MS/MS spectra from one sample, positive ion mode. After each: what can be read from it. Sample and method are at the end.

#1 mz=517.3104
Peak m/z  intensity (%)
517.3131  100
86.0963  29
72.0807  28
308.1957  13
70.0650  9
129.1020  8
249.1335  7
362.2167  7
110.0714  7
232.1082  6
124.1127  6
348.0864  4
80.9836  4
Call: Best ion formula, uncertain: C24H42N6NaO5+. This ion alone may not settle the call. Elutes at 303 s.
Annotated peaks: 70.0650 = C4H8N+; 72.0807 = C4H10N+; 86.0963 = C5H12N+; 110.0714 = C5H8N3+; 124.1127 = C8H14N+; 129.1020 = C6H13N2O+; 232.1082 = C12H14N3O2+; 362.2167 = C16H29N5NaO3+; 517.3131 = precursor

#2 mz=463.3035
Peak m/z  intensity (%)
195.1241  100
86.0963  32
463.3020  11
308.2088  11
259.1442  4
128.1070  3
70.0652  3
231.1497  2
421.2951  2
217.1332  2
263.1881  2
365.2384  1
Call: Tentatively Leupeptin Pr-LL, CCC(=O)NC(CC(C)C)C(=O)NC(CC(C)C)C(=O)NC(C=O)CCCNC(=N)N or a related isomer (C21H40N6O4, [M+Na]+). Class: Carboxylic acids and derivatives. This ion alone may not settle the call. Elutes at 306 s.
Annotated peaks: 86.0963 = C5H12N+; 195.1241 = C9H15N4O+; 463.3020 = precursor

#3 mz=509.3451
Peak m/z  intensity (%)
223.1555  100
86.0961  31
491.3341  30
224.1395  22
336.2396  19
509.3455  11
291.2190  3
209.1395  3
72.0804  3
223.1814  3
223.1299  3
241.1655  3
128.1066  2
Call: Best ion formula, uncertain: C25H45N6O5+. Elutes at 350 s.
Annotated peaks: 86.0961 = C5H12N+; 223.1555 = C11H19N4O+; 224.1395 = C11H18N3O2+; 336.2396 = C17H30N5O2+; 491.3341 = C25H43N6O4+ loss of H2O; 509.3455 = precursor

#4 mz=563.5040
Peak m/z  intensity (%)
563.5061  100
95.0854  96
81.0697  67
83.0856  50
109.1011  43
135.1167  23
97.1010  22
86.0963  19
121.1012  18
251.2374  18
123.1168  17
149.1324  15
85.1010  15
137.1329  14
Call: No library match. No confident formula. Fragments with one fitting formula: 149.1324 C11H17+, 137.1329 C10H17+, 135.1167 C10H15+, 123.1168 C9H15+, 121.1012 C9H13+, 109.1011 C8H13+, 97.1010 C7H13+, 95.0854 C7H11+, 86.0963 C5H12N+, 85.1010 C6H13+, 83.0856 C6H11+, 81.0697 C6H9+. Often a marker: 86.0963 (leucine or isoleucine immonium); isomers are possible. Elutes at 341 s.

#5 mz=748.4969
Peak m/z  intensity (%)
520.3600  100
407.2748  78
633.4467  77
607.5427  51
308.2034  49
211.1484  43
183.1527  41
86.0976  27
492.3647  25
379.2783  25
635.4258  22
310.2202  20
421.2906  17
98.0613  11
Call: Likely formula C38H65N7O8 ([M+H]+, ion C38H66N7O8+). This scan alone may not settle the call. Elutes at 349 s.
Annotated peaks: 211.1484 = C16H19+; 308.2034 = C10H26N7O4+; 310.2202 = C10H28N7O4+

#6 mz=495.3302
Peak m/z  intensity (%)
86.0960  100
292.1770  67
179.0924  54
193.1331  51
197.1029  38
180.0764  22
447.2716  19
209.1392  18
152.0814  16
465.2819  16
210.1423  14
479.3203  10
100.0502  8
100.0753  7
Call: Best ion formula, uncertain: C24H43N6O5+. This scan alone may not settle the call. Elutes at 320 s.
Annotated peaks: 86.0960 = C5H12N+; 100.0502 = C3H6N3O+; 100.0753 = C5H10NO+; 152.0814 = C7H10N3O+; 180.0764 = C8H10N3O2+; 193.1331 = C11H17N2O+; 197.1029 = C8H13N4O2+; 292.1770 = C14H22N5O2+; 447.2716 = C22H35N6O4+ loss of C2H8O; 465.2819 = C22H37N6O5+ loss of C2H6

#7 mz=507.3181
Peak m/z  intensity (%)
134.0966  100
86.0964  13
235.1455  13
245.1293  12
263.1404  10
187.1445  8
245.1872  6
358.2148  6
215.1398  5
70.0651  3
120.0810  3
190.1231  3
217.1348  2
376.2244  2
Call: Likely formula C26H42N4O6 ([M+H]+, ion C26H43N4O6+). Elutes at 324 s.
Annotated peaks: 86.0964 = C5H12N+; 134.0966 = C9H12N+; 187.1445 = C9H19N2O2+; 215.1398 = C10H19N2O3+; 245.1293 = C14H17N2O2+; 245.1872 = C12H25N2O3+

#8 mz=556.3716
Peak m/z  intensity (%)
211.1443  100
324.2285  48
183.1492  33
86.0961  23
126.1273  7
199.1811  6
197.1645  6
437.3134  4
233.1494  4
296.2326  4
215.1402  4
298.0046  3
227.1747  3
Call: Likely formula C27H49N5O7 ([M+H]+, ion C27H50N5O7+). This scan alone may not settle the call. Elutes at 320 s.
Annotated peaks: 86.0961 = C5H12N+; 126.1273 = C8H16N+; 183.1492 = C10H19N2O+; 197.1645 = C11H21N2O+; 199.1811 = C11H23N2O+; 211.1443 = C11H19N2O2+; 233.1494 = C10H21N2O4+; 296.2326 = C16H30N3O2+; 324.2285 = C17H30N3O3+; 437.3134 = C23H41N4O4+

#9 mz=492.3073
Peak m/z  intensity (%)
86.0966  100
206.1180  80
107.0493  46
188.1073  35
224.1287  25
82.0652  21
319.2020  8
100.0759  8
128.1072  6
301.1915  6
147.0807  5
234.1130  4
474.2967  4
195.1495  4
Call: Best ion formula, uncertain: C26H42N3O6+. Elutes at 354 s.
Annotated peaks: 82.0652 = C5H8N+; 86.0966 = C5H12N+; 100.0759 = C5H10NO+; 107.0493 = C7H7O+; 128.1072 = C7H14NO+; 147.0807 = C10H11O+; 188.1073 = C12H14NO+; 206.1180 = C12H16NO2+; 224.1287 = C12H18NO3+; 234.1130 = C13H16NO3+; 301.1915 = C18H25N2O2+; 319.2020 = C18H27N2O3+; 474.2967 = C26H40N3O5+ loss of H2O

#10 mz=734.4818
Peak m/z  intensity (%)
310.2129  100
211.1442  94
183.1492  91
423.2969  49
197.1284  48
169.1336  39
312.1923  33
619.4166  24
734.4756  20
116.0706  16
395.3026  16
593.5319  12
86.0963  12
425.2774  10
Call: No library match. Ranked ion formulas (unconfirmed): C36H68N3O12+ (94% of fragment height). Fragments with one fitting formula: 169.1336 C9H17N2O+, 116.0706 C5H10NO2+, 86.0963 C5H12N+. Elutes at 335 s.

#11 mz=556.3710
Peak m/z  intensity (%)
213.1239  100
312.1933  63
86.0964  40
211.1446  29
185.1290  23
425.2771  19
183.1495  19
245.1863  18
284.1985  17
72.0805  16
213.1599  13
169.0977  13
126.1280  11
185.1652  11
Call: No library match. No confident formula. Fragments with one fitting formula: 126.1280 C8H16N+, 86.0964 C5H12N+, 72.0805 C4H10N+. Often a marker: 86.0964 (leucine or isoleucine immonium); isomers are possible. Elutes at 334 s.

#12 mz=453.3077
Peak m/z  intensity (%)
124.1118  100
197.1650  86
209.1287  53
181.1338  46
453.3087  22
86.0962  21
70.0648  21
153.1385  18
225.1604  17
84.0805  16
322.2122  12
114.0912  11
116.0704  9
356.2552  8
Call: Likely formula C23H40N4O5 ([M+H]+, ion C23H41N4O5+). Elutes at 304 s.
Annotated peaks: 70.0648 = C4H8N+; 84.0805 = C5H10N+; 86.0962 = C5H12N+; 114.0912 = C6H12NO+; 116.0704 = C5H10NO2+; 124.1118 = C8H14N+; 153.1385 = C9H17N2+; 181.1338 = C10H17N2O+; 197.1650 = C11H21N2O+; 209.1287 = C11H17N2O2+; 225.1604 = C12H21N2O2+; 322.2122 = C17H28N3O3+; 356.2552 = C18H34N3O4+ loss of C5H7NO; 453.3087 = precursor

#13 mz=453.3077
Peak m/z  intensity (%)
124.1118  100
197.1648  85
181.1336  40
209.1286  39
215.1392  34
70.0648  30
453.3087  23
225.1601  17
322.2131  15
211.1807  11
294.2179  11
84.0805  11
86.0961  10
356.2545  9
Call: Likely formula C23H40N4O5 ([M+H]+, ion C23H41N4O5+). Elutes at 313 s.
Annotated peaks: 70.0648 = C4H8N+; 84.0805 = C5H10N+; 86.0961 = C5H12N+; 124.1118 = C8H14N+; 181.1336 = C10H17N2O+; 197.1648 = C11H21N2O+; 209.1286 = C11H17N2O2+; 211.1807 = C12H23N2O+; 215.1392 = C10H19N2O3+; 225.1601 = C12H21N2O2+; 294.2179 = C16H28N3O2+; 322.2131 = C17H28N3O3+; 356.2545 = C18H34N3O4+ loss of C5H7NO; 453.3087 = precursor

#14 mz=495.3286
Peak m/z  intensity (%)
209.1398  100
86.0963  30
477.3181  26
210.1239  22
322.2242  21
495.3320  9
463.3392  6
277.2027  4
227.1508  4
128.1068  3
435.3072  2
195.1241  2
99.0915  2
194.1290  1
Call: Best ion formula, uncertain: C24H43N6O5+. Elutes at 317 s.
Annotated peaks: 86.0963 = C5H12N+; 209.1398 = C10H17N4O+; 210.1239 = C10H16N3O2+; 277.2027 = C15H25N4O+; 322.2242 = C16H28N5O2+; 477.3181 = C24H41N6O4+ loss of H2O; 495.3320 = precursor

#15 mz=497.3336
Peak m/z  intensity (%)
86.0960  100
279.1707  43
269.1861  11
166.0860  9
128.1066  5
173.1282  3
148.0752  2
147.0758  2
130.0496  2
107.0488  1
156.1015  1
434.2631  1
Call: Best ion formula, uncertain: C25H45N4O6+. This scan alone may not settle the call. Elutes at 338 s.
Annotated peaks: 86.0960 = C5H12N+; 128.1066 = C7H14NO+; 166.0860 = C9H12NO2+; 269.1861 = C14H25N2O3+; 279.1707 = C15H23N2O3+

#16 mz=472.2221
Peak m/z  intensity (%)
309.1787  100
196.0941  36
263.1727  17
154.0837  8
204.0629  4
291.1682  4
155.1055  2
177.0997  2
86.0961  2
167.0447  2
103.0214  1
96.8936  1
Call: Best ion formula, uncertain: C23H35KN3O5+. This ion alone may not settle the call. Elutes at 349 s.

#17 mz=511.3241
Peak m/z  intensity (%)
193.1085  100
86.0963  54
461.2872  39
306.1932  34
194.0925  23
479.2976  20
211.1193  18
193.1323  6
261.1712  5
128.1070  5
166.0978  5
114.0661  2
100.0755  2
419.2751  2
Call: Best ion formula, uncertain: C24H43N6O6+. This scan alone may not settle the call. Elutes at 307 s.
Annotated peaks: 86.0963 = C5H12N+; 128.1070 = C7H14NO+; 166.0978 = C8H12N3O+; 193.1085 = C9H13N4O+; 194.0925 = C9H12N3O2+; 211.1193 = C9H15N4O2+; 261.1712 = C14H21N4O+; 306.1932 = C15H24N5O2+; 461.2872 = C23H37N6O4+ loss of CH6O2; 479.2976 = C23H39N6O5+ loss of CH4O

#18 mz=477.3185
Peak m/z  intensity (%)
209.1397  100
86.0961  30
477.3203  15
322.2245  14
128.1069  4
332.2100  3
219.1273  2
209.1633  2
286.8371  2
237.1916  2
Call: Best ion formula, uncertain: C24H41N6O4+. This ion alone may not settle the call. Elutes at 322 s.
Annotated peaks: 86.0961 = C5H12N+; 209.1397 = C10H17N4O+; 322.2245 = C16H28N5O2+; 477.3203 = precursor

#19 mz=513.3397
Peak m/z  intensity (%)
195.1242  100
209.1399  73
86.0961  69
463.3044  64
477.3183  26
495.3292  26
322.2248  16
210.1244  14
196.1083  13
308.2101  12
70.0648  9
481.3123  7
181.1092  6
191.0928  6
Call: Best ion formula, uncertain: C24H45N6O6+. This ion alone may not settle the call. Elutes at 315 s.
Annotated peaks: 70.0648 = C4H8N+; 86.0961 = C5H12N+; 181.1092 = C8H13N4O+; 191.0928 = C9H11N4O+; 195.1242 = C9H15N4O+; 196.1083 = C9H14N3O2+; 209.1399 = C10H17N4O+; 210.1244 = C10H16N3O2+; 308.2101 = C17H28N2O3+•; 322.2248 = C16H28N5O2+; 463.3044 = C23H39N6O4+ loss of CH6O2; 477.3183 = C24H41N6O4+ loss of 2 H2O; 481.3123 = C23H41N6O5+ loss of CH4O; 495.3292 = C24H43N6O5+ loss of H2O

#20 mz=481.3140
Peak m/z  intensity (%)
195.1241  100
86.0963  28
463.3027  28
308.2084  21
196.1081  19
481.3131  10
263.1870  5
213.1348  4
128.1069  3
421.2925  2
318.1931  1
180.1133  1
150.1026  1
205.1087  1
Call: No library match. No confident formula. Mass differences fit H2O to 463.3027. Fragments with one fitting formula: 86.0963 C5H12N+. Often a marker: 86.0963 (leucine or isoleucine immonium); isomers are possible. Elutes at 305 s.

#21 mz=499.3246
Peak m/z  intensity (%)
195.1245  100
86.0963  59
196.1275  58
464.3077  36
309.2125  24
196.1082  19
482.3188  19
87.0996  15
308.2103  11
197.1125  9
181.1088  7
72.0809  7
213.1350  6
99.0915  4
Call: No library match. No confident formula. Fragments with one fitting formula: 86.0963 C5H12N+, 72.0809 C4H10N+. Often a marker: 86.0963 (leucine or isoleucine immonium); isomers are possible. Elutes at 302 s.

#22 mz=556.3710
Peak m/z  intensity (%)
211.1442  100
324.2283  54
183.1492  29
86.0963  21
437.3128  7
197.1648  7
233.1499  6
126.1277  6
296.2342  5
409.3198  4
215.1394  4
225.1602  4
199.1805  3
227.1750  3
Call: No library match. No confident formula. Fragments with one fitting formula: 126.1277 C8H16N+, 86.0963 C5H12N+. Often a marker: 86.0963 (leucine or isoleucine immonium); isomers are possible. Elutes at 328 s.

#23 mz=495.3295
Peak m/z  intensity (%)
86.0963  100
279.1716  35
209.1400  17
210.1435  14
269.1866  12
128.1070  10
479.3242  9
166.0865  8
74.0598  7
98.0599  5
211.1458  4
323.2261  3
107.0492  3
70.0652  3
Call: Best ion formula, uncertain: C24H43N6O5+. This scan alone may not settle the call. Elutes at 324 s.
Annotated peaks: 74.0598 = C3H8NO+; 86.0963 = C5H12N+; 98.0599 = C5H8NO+; 128.1070 = C7H14NO+; 166.0865 = C9H12NO2+; 209.1400 = C10H17N4O+; 269.1866 = C14H25N2O3+; 279.1716 = C15H23N2O3+

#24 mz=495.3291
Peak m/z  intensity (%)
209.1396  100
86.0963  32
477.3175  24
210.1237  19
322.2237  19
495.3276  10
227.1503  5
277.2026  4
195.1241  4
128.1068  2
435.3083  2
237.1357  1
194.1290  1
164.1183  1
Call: Best ion formula, uncertain: C24H43N6O5+. Elutes at 314 s.
Annotated peaks: 86.0963 = C5H12N+; 209.1396 = C10H17N4O+; 210.1237 = C10H16N3O2+; 227.1503 = C10H19N4O2+; 277.2026 = C15H25N4O+; 322.2237 = C16H28N5O2+; 477.3175 = C24H41N6O4+ loss of H2O; 495.3276 = precursor

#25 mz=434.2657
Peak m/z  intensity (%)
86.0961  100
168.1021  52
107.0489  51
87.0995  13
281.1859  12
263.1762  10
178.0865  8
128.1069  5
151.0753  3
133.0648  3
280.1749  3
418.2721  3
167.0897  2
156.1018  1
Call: Likely formula C23H35N3O5 ([M+H]+, ion C23H36N3O5+). Class: Carboxylic acids and derivatives. Elutes at 347 s.
Annotated peaks: 86.0961 = C5H12N+; 107.0489 = C7H7O+; 128.1069 = C7H14NO+; 168.1021 = C9H14NO2+; 178.0865 = C10H12NO2+; 263.1762 = C15H23N2O2+; 281.1859 = C15H25N2O3+

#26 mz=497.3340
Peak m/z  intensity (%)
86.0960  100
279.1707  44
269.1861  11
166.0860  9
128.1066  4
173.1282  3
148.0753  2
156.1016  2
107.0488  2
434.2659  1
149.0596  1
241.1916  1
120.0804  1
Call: Best ion formula, uncertain: C25H45N4O6+. This scan alone may not settle the call. Elutes at 333 s.
Annotated peaks: 86.0960 = C5H12N+; 128.1066 = C7H14NO+; 166.0860 = C9H12NO2+; 269.1861 = C14H25N2O3+; 279.1707 = C15H23N2O3+

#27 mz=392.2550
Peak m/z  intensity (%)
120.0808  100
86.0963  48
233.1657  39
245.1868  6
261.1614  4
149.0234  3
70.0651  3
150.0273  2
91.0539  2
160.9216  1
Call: Tentatively Phe-Leu-Ile, CCC(C)C(NC(=O)C(CC(C)C)NC(=O)C(N)Cc1ccccc1)C(=O)O or a related isomer (C21H33N3O4, [M+H]+). Elutes at 317 s.
Annotated peaks: 86.0963 = C5H12N+; 120.0808 = C8H10N+; 233.1657 = C14H21N2O+; 245.1868 = C12H25N2O3+

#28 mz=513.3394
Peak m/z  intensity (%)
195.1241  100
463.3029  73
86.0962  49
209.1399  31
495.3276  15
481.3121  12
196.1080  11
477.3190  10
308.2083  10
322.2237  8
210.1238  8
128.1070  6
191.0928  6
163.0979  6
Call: Best ion formula, uncertain: C24H45N6O6+. This ion alone may not settle the call. Elutes at 322 s.
Annotated peaks: 86.0962 = C5H12N+; 128.1070 = C7H14NO+; 163.0979 = C8H11N4+; 191.0928 = C9H11N4O+; 195.1241 = C9H15N4O+; 196.1080 = C9H14N3O2+; 209.1399 = C10H17N4O+; 210.1238 = C10H16N3O2+; 463.3029 = C23H39N6O4+ loss of CH6O2; 477.3190 = C24H41N6O4+ loss of 2 H2O; 481.3121 = C23H41N6O5+ loss of CH4O; 495.3276 = C24H43N6O5+ loss of H2O

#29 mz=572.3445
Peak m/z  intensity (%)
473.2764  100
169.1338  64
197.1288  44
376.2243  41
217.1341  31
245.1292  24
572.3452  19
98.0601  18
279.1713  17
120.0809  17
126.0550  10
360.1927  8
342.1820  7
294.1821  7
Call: Tentatively CC(C)CC(NC(=O)C(Cc1ccccc1)NC(=O)C1CCCN1C(=O)C1CCCN1C(=O)C(N)C(C)C)C(=O)O or a related isomer (C30H45N5O6, [M+H]+). Class: Polypeptides. Elutes at 318 s.
Annotated peaks: 98.0601 = C5H8NO+; 120.0809 = C8H10N+; 126.0550 = C6H8NO2+; 169.1338 = C9H17N2O+; 197.1288 = C10H17N2O2+; 217.1341 = C13H17N2O+; 245.1292 = C14H17N2O2+; 279.1713 = C15H23N2O3+; 294.1821 = C15H24N3O3+; 342.1820 = C19H24N3O3+; 360.1927 = C19H26N3O4+; 376.2243 = C20H30N3O4+; 473.2764 = C25H37N4O5+ loss of C5H9NO; 572.3452 = precursor
Structure candidates for C30H45N5O6 [M+H]+, most likely first: CC(C)CC(NC(=O)C(Cc1ccccc1)NC(=O)C1CCCN1C(=O)C1CCCN1C(=O)C(N)C(C)C)C(=O)O, p=0.57; CCC(C)C(NC(=O)C(Cc1ccccc1)NC(=O)C1CCCN1C(=O)C1CCCN1C(=O)C(N)C(C)C)C(=O)O (in silico), p=0.05; none of these, p=0.38

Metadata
Organism or sample type: Burkholderia
Acquired on: Orbitrap ID-X
Preparation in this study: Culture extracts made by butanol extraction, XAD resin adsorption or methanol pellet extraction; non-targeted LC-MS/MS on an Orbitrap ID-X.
Method: Orbitrap ID-X LC-MS/MS
Medium: M20
Extract: butanol
Study: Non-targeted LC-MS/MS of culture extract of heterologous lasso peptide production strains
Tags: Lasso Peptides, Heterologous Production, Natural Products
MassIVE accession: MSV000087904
